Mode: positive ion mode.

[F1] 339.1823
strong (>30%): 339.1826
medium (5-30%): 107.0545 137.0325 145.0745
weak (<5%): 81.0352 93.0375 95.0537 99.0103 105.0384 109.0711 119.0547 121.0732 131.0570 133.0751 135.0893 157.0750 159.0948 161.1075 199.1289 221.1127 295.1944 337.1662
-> Tentative composition C19H23N4O2+. A better scan would help confirm this. Retention 276 s.

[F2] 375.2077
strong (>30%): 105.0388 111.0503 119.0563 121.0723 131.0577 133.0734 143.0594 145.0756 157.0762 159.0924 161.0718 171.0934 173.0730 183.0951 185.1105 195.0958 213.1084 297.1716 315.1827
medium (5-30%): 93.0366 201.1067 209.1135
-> Fragments with one fitting formula: 157.0762 C10H9N2+, 145.0756 C9H9N2+. Retention 251 s.

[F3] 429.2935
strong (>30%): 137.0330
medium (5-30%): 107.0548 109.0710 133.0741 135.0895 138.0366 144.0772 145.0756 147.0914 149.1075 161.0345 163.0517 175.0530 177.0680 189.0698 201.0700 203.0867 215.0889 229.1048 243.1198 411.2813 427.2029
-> Fragments with one fitting formula: 149.1075 C9H13N2+, 145.0756 C9H9N2+. Retention 272 s.

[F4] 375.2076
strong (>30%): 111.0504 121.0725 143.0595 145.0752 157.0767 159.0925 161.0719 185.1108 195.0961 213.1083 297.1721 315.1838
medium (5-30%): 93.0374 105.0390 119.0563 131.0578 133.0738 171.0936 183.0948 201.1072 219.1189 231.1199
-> Not annotated. Retention 246 s.

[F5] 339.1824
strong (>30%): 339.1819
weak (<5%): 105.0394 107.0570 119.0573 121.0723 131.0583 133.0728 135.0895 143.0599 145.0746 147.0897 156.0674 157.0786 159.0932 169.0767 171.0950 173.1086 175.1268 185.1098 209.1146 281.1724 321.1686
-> Tentative composition C19H23N4O2+. A better scan would help confirm this. Retention 271 s.

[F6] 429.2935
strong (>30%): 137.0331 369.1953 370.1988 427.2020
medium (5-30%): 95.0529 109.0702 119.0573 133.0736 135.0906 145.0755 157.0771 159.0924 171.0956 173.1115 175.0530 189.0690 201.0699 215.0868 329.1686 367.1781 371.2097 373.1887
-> Fragments with one fitting formula: 145.0755 C9H9N2+. Retention 275 s.

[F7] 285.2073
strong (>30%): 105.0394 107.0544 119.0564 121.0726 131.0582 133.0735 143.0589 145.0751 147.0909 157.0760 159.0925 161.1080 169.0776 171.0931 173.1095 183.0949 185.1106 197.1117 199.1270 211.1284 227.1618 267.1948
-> Fragments with one fitting formula: 157.0760 C10H9N2+. Retention 274 s.

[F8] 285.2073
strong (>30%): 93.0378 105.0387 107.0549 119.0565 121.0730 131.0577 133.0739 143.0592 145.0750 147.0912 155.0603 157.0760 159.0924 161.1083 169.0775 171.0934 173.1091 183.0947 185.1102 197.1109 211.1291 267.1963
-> Neutral losses: H2O to 267.1963. Fragments with one fitting formula: 157.0760 C10H9N2+. Retention 272 s.

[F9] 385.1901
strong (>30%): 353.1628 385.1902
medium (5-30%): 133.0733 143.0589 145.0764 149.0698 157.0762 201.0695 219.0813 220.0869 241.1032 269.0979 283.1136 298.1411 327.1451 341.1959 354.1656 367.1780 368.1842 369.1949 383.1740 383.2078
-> Neutral losses: H2O to 367.1780, CH4O to 353.1628. Fragments with one fitting formula: 157.0762 C10H9N2+, 145.0764 C9H9N2+. Retention 241 s.

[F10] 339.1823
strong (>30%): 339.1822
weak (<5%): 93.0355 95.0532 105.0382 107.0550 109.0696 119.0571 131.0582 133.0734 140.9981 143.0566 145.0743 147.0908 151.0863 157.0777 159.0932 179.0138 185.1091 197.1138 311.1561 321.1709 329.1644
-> Tentative composition C19H23N4O2+. A better scan would help confirm this. Retention 261 s.

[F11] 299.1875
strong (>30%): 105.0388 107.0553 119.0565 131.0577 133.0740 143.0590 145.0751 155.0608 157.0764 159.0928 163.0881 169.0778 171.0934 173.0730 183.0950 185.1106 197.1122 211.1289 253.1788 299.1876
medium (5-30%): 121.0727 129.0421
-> Fragments with one fitting formula: 157.0764 C10H9N2+, 155.0608 C10H7N2+. Retention 246 s.

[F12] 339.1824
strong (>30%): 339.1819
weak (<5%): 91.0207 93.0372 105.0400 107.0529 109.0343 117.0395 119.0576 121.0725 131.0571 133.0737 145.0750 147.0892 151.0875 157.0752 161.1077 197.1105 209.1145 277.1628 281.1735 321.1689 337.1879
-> Tentative composition C19H23N4O2+. Retention 252 s.

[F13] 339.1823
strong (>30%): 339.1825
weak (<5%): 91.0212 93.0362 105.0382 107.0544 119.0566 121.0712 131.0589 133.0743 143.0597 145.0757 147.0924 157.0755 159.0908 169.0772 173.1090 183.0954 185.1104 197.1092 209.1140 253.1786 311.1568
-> Tentative composition C19H23N4O2+. A better scan would help confirm this. Retention 269 s.

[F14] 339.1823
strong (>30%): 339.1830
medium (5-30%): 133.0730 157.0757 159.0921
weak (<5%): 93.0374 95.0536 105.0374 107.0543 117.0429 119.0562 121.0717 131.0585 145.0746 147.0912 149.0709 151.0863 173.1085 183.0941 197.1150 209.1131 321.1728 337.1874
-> Ion C19H23N4O2+, likely [M+H]+ of C19H22N4O2; structure open. Retention 253 s.

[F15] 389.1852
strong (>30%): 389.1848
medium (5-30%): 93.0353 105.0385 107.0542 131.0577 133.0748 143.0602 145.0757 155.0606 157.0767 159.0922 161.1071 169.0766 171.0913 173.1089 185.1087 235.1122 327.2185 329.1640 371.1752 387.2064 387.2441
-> Neutral losses: C2H4O2 to 329.1640. Fragments with one fitting formula: 171.0913 C11H11N2+, 169.0766 C11H9N2+, 161.1071 C10H13N2+, 145.0757 C9H9N2+, 143.0602 C9H7N2+. Retention 275 s.

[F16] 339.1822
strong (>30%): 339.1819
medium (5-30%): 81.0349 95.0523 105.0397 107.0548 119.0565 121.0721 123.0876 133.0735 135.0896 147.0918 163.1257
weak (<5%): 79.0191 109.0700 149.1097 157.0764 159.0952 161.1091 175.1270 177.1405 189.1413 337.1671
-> Tentative composition C19H23N4O2+. A better scan would help confirm this. Retention 273 s.

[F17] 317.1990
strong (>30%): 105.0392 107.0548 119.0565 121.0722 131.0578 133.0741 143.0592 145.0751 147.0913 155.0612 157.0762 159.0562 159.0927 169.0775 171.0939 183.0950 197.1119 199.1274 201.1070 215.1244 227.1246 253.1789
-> Fragments with one fitting formula: 157.0762 C10H9N2+. Retention 242 s.

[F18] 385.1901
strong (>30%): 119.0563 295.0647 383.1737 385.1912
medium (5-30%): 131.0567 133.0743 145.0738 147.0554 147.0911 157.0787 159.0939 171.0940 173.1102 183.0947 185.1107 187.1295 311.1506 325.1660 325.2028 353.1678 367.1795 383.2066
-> Neutral losses: H2O to 367.1795. Retention 253 s.

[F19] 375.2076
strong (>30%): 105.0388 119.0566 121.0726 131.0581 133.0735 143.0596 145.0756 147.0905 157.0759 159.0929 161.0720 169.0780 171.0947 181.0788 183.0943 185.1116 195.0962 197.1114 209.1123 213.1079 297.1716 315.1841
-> Fragments with one fitting formula: 157.0759 C10H9N2+, 145.0756 C9H9N2+. Retention 253 s.

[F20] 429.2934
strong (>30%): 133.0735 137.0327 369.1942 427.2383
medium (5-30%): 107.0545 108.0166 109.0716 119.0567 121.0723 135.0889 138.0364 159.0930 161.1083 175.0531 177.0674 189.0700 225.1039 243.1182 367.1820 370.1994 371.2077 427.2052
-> No confident match or formula. Retention 260 s.

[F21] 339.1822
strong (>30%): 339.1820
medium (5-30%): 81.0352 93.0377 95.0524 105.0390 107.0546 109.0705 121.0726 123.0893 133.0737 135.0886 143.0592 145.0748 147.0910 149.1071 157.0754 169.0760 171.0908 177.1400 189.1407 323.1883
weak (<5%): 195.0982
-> Tentative composition C19H23N4O2+. A better scan would help confirm this. Retention 275 s.

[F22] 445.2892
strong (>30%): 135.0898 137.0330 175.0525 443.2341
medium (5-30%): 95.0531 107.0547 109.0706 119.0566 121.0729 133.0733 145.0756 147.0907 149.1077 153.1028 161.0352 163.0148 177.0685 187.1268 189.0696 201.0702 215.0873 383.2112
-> Fragments with one fitting formula: 153.1028 C8H13N2O+, 149.1077 C9H13N2+, 145.0756 C9H9N2+. Retention 250 s.

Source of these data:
Sample origin: Sarcophyton glaucum
MS platform: maXis
Sample: material: soft coral tissue, dried; extract: dichloromethane-methanol (1:1); latitude and longitude as deposited: 7.27 N, 134.53 E; method: C18 reverse phase, ESI positive, maXis; genotype: clade F
Study: Sarcophyton coral samples from Palau
Keywords: coral
Accession: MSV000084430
